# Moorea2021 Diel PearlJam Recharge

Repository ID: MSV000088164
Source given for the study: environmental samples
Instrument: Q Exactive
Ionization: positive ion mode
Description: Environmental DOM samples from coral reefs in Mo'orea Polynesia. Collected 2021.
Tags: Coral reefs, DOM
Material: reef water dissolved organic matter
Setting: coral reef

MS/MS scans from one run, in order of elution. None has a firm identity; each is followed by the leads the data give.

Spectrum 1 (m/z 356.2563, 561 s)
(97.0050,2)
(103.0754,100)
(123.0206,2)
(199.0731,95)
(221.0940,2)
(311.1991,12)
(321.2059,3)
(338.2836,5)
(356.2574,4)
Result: Losses from the precursor: C2H7N to 311.1991. Small ions: 103.0754 C5H11O2+.

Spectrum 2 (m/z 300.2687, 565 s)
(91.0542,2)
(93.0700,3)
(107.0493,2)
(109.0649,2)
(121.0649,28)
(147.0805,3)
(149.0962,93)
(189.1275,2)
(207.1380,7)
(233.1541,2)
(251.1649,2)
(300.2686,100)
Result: Unknown.

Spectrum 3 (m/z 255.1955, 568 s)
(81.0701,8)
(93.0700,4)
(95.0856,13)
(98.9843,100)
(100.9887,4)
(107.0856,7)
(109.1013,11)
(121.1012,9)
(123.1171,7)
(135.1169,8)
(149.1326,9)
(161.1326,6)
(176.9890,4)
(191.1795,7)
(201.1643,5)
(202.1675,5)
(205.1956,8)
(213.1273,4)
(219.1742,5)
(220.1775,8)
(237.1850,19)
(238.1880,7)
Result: Ion C15H27O3+, likely [M+H]+ of C15H26O3; structure open.
